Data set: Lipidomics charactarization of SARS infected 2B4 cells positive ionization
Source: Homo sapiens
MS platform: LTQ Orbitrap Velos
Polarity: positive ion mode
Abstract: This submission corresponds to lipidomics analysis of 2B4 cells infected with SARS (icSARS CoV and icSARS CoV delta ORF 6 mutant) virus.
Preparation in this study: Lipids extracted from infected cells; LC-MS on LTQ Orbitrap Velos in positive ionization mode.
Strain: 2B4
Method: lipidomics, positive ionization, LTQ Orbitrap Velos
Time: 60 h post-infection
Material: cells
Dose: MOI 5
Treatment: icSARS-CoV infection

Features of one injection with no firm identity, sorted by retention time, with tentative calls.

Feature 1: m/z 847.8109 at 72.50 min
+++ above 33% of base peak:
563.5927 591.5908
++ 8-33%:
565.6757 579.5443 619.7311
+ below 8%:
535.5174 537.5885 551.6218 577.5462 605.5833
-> Best ion formula, uncertain: C55H107O5+. This scan alone may not settle the call.

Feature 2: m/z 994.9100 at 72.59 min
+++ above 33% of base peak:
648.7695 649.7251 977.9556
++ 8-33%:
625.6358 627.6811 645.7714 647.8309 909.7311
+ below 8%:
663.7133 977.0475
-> Best ion formula, uncertain: C65H120NO5+. This ion alone may not settle the call.

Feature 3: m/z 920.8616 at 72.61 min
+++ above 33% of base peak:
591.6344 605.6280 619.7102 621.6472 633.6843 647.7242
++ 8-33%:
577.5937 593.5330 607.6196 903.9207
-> Best ion formula, uncertain: C58H114NO6+.

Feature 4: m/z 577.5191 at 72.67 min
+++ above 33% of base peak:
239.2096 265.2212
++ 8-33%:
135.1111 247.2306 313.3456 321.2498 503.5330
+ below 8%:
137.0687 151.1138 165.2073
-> The ion is C37H69O4+. This scan alone may not settle the call. Much of the strong signal is not assigned to this ion.

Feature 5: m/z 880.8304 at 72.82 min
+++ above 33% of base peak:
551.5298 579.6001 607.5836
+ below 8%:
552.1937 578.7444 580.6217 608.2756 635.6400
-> Best ion formula, uncertain: C55H110NO6+.

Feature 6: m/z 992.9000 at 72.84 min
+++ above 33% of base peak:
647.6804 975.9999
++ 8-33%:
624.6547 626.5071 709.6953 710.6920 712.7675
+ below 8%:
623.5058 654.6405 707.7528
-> Best ion formula, uncertain: C65H118NO5+. This scan alone may not settle the call.

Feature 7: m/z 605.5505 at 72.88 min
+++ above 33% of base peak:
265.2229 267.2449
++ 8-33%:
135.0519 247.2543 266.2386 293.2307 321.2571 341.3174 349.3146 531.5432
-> Best ion formula, uncertain: C39H73O4+. This scan alone may not settle the call.

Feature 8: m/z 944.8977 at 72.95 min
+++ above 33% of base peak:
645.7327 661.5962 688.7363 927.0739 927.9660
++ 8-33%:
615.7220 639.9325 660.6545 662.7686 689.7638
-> Best ion formula, uncertain: C61H118NO5+. This scan alone may not settle the call.

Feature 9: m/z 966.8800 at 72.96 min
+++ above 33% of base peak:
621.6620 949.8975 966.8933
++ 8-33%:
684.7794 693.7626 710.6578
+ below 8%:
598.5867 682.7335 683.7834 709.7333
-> Best ion formula, uncertain: C61H117NNaO5+. This ion alone may not settle the call.

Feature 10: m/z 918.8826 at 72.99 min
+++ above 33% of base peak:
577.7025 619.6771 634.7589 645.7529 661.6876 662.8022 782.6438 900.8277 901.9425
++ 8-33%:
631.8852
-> Best ion formula, uncertain: C59H116NO5+. This scan alone may not settle the call.

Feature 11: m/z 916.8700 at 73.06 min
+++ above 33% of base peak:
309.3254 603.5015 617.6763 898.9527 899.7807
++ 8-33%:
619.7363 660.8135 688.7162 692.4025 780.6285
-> Best ion formula, uncertain: C59H114NO5+. This scan alone may not settle the call. Much of the strong signal is not assigned to this ion.

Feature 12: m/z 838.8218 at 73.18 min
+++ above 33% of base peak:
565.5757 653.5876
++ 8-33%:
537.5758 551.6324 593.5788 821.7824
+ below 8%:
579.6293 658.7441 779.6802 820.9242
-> Best ion formula, uncertain: C53H108NO5+. This scan alone may not settle the call.

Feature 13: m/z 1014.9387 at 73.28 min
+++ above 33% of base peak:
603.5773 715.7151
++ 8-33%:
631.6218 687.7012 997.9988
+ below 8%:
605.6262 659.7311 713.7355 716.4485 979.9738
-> Best ion formula, uncertain: C65H124NO6+. This scan alone may not settle the call.

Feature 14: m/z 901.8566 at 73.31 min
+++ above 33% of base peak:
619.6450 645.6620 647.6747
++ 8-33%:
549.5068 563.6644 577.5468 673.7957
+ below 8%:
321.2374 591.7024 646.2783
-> Best ion formula, uncertain: C59H113O5+. This scan alone may not settle the call. Much of the strong signal is not assigned to this ion.

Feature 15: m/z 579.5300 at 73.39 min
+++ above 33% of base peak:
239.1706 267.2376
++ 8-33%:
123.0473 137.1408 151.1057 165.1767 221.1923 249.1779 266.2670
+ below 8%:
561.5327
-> The ion is C37H71O4+. This scan alone may not settle the call.

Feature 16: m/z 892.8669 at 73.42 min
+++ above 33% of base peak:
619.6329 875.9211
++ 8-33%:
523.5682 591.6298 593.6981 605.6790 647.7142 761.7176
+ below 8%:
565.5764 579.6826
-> Best ion formula, uncertain: C57H114NO5+.

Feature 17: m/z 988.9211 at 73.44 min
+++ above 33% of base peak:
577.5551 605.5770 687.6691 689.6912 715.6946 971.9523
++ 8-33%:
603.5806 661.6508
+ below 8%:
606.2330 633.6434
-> Best ion formula, uncertain: C63H122NO6+. This scan alone may not settle the call.

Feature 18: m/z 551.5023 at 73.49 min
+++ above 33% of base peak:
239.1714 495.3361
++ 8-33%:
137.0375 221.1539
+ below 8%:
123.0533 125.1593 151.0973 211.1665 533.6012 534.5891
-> The ion is C35H67O4+. This scan alone may not settle the call.

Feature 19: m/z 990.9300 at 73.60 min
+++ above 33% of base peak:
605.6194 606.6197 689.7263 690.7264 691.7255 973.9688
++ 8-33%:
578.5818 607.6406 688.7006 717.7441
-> Best ion formula, uncertain: C63H122NO6+. What was isolated is the M+2 isotope of that ion.

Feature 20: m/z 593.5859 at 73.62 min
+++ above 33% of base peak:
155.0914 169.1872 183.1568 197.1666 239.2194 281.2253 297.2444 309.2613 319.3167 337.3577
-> Best ion formula, uncertain: C39H77O3+. This scan alone may not settle the call. Much of the strong signal is not assigned to this ion.

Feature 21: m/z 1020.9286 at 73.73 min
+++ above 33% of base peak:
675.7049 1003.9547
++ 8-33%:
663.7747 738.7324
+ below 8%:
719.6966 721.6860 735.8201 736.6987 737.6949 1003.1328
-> Best ion formula, uncertain: C67H122NO5+. This ion alone may not settle the call.

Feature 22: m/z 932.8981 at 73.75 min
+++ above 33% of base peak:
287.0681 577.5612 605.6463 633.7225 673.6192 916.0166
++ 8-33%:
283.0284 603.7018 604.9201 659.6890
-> Best ion formula, uncertain: C60H118NO5+.

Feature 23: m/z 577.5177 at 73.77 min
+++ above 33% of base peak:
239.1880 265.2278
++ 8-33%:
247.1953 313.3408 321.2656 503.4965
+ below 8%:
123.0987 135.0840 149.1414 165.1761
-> Best ion formula, uncertain: C37H69O4+. This scan alone may not settle the call. Much of the strong signal is not assigned to this ion.

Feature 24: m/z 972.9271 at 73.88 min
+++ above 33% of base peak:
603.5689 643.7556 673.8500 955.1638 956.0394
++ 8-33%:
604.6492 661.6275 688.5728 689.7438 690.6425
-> The ion is C63H122NO5+. This scan alone may not settle the call.

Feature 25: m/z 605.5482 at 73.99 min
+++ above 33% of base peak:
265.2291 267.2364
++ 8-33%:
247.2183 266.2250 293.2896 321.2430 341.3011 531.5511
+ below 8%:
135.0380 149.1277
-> Best ion formula, uncertain: C39H73O4+. This scan alone may not settle the call.

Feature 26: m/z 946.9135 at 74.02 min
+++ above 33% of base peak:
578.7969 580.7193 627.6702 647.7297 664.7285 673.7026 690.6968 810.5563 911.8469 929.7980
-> Best ion formula, uncertain: C61H120NO5+. This scan alone may not settle the call.

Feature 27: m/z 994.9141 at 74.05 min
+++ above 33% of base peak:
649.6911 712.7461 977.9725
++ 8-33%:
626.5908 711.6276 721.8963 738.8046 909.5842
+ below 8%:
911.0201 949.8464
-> Best ion formula, uncertain: C63H121NNaO5+. This ion alone may not settle the call.

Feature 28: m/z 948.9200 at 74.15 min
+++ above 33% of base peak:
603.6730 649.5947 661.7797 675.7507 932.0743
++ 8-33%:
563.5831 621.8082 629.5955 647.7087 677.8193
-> Best ion formula, uncertain: C61H120NO5+. What was isolated is the M+2 isotope of that ion.

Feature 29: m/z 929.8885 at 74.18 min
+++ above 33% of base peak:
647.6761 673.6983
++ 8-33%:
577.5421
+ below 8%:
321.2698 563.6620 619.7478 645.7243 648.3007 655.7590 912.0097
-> Best ion formula, uncertain: C61H117O5+. This ion alone may not settle the call. Much of the strong signal is not assigned to this ion.

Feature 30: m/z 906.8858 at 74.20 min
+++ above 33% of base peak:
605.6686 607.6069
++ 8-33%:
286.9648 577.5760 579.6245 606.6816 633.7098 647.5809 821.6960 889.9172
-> Best ion formula, uncertain: C58H116NO5+. This scan alone may not settle the call.

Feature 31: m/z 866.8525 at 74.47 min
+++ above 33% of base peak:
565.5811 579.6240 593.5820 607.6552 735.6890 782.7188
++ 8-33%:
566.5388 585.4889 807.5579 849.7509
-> Best ion formula, uncertain: C55H112NO5+. This scan alone may not settle the call.

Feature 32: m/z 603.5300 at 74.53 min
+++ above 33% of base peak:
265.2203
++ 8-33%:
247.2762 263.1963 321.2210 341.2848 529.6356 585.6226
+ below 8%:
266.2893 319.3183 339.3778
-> Best ion formula, uncertain: C39H71O4+. This scan alone may not settle the call. Much of the strong signal is not assigned to this ion.

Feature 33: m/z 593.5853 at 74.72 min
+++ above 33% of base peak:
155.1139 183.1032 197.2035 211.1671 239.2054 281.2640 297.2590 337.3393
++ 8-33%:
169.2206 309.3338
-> Best ion formula, uncertain: C39H77O3+. This scan alone may not settle the call. Much of the strong signal is not assigned to this ion.

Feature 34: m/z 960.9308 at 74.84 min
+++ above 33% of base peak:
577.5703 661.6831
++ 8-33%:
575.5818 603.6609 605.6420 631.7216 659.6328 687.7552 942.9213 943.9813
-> Best ion formula, uncertain: C62H122NO5+.
